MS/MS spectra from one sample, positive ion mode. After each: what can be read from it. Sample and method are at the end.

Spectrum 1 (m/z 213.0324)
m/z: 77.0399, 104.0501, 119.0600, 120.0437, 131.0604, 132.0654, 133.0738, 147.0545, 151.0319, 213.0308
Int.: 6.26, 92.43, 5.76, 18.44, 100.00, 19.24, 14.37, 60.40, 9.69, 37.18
ann: -, C7H6N+, C7H7N2+, C7H6NO+, C8H7N2+, -, -, C8H7N2O+, C7H7N2S+, precursor
ID: Ion formula probably C8H9N2O3S+. This spectrum alone may not be enough to confirm it. (p = 0.72). Observed at 140 s.
Chance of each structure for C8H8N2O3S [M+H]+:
  6-methyl-1H-benzimidazole-2-sulfonic acid, Cc1ccc2nc(S(=O)(=O)O)[nH]c2c1, p=0.13
  4-methyl-1H-benzimidazole-2-sulfonic acid, Cc1cccc2[nH]c(S(=O)(=O)O)nc12, p=0.04
  not listed, p=0.83

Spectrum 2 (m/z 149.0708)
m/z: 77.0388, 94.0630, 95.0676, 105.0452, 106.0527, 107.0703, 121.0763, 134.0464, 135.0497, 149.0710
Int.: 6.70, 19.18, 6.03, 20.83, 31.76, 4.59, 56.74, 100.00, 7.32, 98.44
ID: Ion formula probably C8H9N2O+. This spectrum alone may not be enough to confirm it. Observed at 187 s.

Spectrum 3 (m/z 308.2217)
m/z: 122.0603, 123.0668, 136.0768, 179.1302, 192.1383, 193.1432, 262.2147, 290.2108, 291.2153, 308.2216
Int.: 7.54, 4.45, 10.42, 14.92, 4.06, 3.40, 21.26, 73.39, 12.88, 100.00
ann: C7H8NO+, -, C8H10NO+, C11H17NO+•, C12H18NO+, -, -, C18H28NO2+, -, precursor
ID: Likely formula C18H29NO3 ([M+H]+, ion C18H30NO3+). A better scan would help confirm this. (p = 0.91). Observed at 256 s.
Chance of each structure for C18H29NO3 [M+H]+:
  1-hydroxy-12-(5-hydroxy-6-methylpyridin-2-yl)dodecan-6-one, Cc1nc(CCCCCCC(=O)CCCCCO)ccc1O, p=0.05
  12-(4-hydroxyanilino)dodecanoic acid, O=C(O)CCCCCCCCCCCNc1ccc(O)cc1, p=0.03
  O=C(O)CC1(CN2CC3(CCCCC3)CC2=O)CCCCC1, p=0.03
  not listed, p=0.89

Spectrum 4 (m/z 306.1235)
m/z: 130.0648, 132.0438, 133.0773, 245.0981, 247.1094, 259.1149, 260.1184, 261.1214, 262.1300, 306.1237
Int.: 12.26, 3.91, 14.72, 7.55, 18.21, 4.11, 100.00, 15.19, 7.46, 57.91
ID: Mass differences fit CH2O2 to 260.1184. By mass alone: 130.0648 C9H8N+. Ranked ion formulas (unconfirmed): C9H26NO6P2+ (59% of fragment height). Observed at 266 s.

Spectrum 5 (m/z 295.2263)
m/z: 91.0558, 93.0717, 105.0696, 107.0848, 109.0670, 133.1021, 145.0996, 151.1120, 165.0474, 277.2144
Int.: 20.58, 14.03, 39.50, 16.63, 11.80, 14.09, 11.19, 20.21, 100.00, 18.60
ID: Composition C18H31O3+; not identified further. A better scan would help confirm this. Some main peaks are unassigned, so the spectrum may be mixed. Observed at 284 s.

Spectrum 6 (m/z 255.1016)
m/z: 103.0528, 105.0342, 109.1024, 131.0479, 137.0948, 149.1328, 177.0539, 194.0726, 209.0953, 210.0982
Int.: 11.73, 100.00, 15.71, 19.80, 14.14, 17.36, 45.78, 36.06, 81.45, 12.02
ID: Composition C16H15O3+; not identified further. A better scan would help confirm this. Observed at 301 s.

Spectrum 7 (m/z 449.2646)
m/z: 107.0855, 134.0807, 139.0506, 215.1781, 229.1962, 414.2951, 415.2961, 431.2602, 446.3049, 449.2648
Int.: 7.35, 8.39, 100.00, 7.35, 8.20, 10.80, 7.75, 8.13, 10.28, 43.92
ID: By mass alone: 139.0506 C6H7N2O2+, 134.0807 C5H12NO3+, 107.0855 C8H11+. Observed at 302 s.

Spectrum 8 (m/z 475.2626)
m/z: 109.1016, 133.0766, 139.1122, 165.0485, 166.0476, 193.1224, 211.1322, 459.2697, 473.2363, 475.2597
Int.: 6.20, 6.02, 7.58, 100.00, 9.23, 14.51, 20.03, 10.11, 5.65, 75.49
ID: By mass alone: 139.1122 C9H15O+, 133.0766 C8H9N2+, 109.1016 C8H13+. Observed at 341 s.

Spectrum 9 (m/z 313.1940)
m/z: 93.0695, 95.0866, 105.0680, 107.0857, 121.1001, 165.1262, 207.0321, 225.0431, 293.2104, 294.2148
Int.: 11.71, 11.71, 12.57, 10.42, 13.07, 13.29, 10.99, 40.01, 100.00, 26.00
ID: By mass alone: 107.0857 C8H11+, 93.0695 C7H9+. Observed at 363 s.

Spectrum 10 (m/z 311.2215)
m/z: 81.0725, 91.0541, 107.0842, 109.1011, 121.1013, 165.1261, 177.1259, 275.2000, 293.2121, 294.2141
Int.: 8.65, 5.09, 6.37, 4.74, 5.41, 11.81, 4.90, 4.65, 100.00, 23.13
ann: -, C7H7+, -, C8H13+, C9H13+, -, -, C18H27O2+, C18H29O3+, -
ID: Likely formula C18H30O4 ([M+H]+, ion C18H31O4+). (p = 0.77). Observed at 372 s.

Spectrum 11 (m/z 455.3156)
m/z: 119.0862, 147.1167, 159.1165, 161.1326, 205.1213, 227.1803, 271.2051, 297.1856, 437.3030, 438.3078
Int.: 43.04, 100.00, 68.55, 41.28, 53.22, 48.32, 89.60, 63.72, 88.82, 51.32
ann: C9H11+, C11H15+, C12H15+, C12H17+, -, C17H23+, C19H27O+, C20H25O2+, -, -
ID: Ion formula probably C29H43O4+. (p = 0.57). Observed at 379 s.

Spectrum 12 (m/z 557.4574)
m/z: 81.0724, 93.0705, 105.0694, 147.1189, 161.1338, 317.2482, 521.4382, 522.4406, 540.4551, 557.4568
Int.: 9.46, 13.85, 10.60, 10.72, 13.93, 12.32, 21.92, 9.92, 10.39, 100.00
ann: -, C7H9+, C8H9+, -, -, C21H33O2+, C36H57O2+, -, C36H60O3+•, precursor
ID: Ion formula probably C36H61O4+. (p = 0.83). Observed at 391 s.

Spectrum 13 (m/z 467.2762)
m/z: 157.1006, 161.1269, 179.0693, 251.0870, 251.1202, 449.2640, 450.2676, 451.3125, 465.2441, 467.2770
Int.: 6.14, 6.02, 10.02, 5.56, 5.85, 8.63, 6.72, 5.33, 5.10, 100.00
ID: Composition C27H40NaO5+; not identified further. Another ion of the same compound would help confirm this. Observed at 398 s.

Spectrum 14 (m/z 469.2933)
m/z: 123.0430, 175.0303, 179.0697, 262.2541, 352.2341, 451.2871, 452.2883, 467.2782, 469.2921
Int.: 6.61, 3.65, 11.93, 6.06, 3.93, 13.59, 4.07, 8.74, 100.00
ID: Composition C27H42NaO5+; not identified further. A better scan would help confirm this. Observed at 407 s.

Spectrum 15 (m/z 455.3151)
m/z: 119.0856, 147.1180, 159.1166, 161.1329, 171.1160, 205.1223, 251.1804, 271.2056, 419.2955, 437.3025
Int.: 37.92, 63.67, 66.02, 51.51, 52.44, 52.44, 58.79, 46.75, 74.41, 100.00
ann: C9H11+, C11H15+, C12H15+, C12H17+, -, C13H17O2+, C19H23+, C19H27O+, C29H39O2+, -
ID: Composition C29H43O4+; not identified further. (p = 0.98). Observed at 415 s.

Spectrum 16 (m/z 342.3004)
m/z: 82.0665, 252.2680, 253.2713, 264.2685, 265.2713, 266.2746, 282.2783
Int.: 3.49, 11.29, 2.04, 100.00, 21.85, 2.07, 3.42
ann: -, C17H34N+, -, C18H34N+, -, -, -
ID: Likely the lipid Cer 20:1;O2 (C20H39NO3, [M+H]+). (p = 0.78). Observed at 420 s.

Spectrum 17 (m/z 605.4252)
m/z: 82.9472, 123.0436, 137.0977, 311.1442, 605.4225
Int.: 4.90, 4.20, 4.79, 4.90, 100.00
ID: Ion formula probably C30H62NaO10+. A better scan would help confirm this. Observed at 431 s.

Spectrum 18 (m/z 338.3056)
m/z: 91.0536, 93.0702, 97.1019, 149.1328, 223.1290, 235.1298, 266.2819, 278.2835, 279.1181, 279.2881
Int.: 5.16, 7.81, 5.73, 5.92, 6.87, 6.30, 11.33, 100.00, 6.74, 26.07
ann: C7H7+, C7H9+, C7H13+, C11H17+, -, -, -, C19H36N+, -, -
ID: Likely the lipid Cer 21:1;O2 (C21H41NO3, [M+H-H2O]+). (p = 0.78). Observed at 436 s.

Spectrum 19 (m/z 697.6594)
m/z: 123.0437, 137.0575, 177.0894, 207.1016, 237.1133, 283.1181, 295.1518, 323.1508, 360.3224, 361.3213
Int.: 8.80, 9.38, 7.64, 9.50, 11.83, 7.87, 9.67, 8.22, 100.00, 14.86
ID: Composition C44H86N2NaO2+; not identified further. Another ion of the same compound would help confirm this. Observed at 552 s.

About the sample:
Organism or sample type: Rhinoceros unicornis
Acquired on: maXis
Study design: Serum metabolomes of three rhinoceros species (black, greater one-horned, southern white) were profiled by untargeted LC-MS/MS. Serum was analysed undigested and after in vitro digestion, with blanks, pools and standards as controls.
Preparation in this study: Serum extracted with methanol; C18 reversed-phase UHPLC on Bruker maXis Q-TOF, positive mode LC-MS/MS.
Material: serum
Treatment: digested
Extract: methanol
Study: SD Zoo - Rhino serum - 2020
